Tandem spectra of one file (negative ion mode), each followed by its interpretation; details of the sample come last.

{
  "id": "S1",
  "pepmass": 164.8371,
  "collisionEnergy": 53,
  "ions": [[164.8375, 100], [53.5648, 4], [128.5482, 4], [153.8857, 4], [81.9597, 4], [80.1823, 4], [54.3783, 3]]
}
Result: Likely inorganic or metal-containing ion. A better scan would help confirm this. (p = 0.78). Elutes at 9.3 min.

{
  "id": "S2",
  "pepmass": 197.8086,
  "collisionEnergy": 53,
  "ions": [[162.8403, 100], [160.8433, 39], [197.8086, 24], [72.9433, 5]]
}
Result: Likely inorganic or metal-containing ion. (p = 0.80). Elutes at 9.2 min.

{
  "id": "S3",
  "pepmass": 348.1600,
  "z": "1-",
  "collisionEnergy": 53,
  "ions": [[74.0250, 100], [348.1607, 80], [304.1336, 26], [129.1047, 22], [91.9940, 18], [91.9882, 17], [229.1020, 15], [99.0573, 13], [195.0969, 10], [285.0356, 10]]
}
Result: Candidate ion formulas, none certain: C22H22NO3- 0.42; C14H26N3O5S- 0.15. By mass alone: 74.0250 C2H4NO2-. Often a marker: 74.0250 (glycinate); isomers are possible. Elutes at 9.1 min.

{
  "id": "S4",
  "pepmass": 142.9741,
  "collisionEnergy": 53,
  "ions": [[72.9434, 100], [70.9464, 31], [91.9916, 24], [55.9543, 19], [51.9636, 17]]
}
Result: Likely inorganic or metal-containing ion. (p = 0.65). Elutes at 9.2 min.

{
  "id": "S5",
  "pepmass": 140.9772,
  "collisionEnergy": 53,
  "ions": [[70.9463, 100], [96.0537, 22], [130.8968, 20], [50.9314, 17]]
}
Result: Likely inorganic or metal-containing ion. (p = 0.65). Elutes at 9.2 min.

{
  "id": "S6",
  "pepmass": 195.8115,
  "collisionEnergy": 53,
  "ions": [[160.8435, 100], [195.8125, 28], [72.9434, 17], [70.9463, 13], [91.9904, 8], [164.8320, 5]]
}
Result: Likely inorganic or metal-containing ion. (p = 0.80) The spectrum may be mixed. Elutes at 9.3 min.

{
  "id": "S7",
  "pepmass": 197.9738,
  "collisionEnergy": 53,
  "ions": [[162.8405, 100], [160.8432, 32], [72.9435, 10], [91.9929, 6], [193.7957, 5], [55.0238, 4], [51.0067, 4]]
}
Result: Likely inorganic or metal-containing ion. (p = 0.80) The spectrum may be mixed. Elutes at 9.3 min.

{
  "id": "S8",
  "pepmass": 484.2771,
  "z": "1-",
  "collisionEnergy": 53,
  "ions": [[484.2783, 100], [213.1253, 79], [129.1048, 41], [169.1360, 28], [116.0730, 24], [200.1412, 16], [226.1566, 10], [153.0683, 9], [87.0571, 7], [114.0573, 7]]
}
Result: C22H38N5O7-; most likely C22H39N5O7 as [M-H]-. No structure assigned. (p = 0.75). Elutes at 9.1 min.
Peak assignments: m/z 87.0571 C3H7N2O- | m/z 200.1412 C9H18N3O2- | m/z 213.1253 C10H17N2O3- | m/z 226.1566 C11H20N3O2- | m/z 484.2783 precursor

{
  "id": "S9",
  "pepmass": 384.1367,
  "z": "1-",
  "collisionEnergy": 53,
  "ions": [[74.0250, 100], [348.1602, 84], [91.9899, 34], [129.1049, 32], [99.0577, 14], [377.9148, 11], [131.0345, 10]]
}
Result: Neutral losses: HCl to 348.1602. By mass alone: 74.0250 C2H4NO2-. Often a marker: 74.0250 (glycinate); isomers are possible. Elutes at 9.1 min.

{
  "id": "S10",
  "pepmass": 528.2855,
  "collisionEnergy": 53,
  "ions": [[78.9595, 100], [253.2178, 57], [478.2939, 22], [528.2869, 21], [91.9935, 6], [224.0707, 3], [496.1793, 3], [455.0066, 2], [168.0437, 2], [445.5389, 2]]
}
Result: Tentatively the lipid LPC 16:1 (C24H48NO7P, [M+Cl]-). (p = 0.65). Elutes at 9.2 min.
Peak assignments: m/z 253.2178 C16H29O2- | m/z 528.2869 precursor

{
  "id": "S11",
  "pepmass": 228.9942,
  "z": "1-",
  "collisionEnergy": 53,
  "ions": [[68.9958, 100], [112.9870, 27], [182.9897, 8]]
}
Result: Best ion formula, uncertain: C4H3F6O4-. (p = 0.84). Elutes at 9.2 min.
Peak assignments: m/z 68.9958 CF3- (loss of C3H3F3O4) | m/z 182.9897 C3HF6O2- (loss of CH2O2)

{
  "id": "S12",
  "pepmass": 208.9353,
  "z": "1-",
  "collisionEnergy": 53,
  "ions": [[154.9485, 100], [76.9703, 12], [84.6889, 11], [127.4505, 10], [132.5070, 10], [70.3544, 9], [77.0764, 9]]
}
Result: Likely inorganic or metal-containing ion. A better scan would help confirm this. (p = 0.78). Elutes at 9.2 min.

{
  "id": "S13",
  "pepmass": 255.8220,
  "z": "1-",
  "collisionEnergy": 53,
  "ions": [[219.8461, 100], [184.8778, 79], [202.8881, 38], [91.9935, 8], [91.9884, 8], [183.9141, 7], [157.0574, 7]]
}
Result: Likely inorganic or metal-containing ion. (p = 0.80). Elutes at 9.3 min.

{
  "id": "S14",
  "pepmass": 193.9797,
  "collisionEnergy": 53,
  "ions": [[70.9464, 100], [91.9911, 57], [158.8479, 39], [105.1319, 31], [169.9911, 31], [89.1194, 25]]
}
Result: Likely inorganic or metal-containing ion. A better scan would help confirm this. (p = 0.78). Elutes at 9.3 min.

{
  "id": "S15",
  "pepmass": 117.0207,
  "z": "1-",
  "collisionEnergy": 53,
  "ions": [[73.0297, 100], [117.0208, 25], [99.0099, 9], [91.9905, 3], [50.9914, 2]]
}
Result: The ion is C5HN4-. Another ion of the same compound would help confirm this. Elutes at 9.2 min.

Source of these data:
Source: Mus musculus
Mass spectrometer: Thermo Q Exactive Orbitrap
Treatment: vehicle (saline)
Time: 4 h after injection
Material: duodenum intestinal content
This injection: sample source: Intestinal content; treatment group: Vehicle; chromatography: HILIC; Merck SeQuant ZIC-HILIC (150 x 2.1 mm, 5 µm)
Title: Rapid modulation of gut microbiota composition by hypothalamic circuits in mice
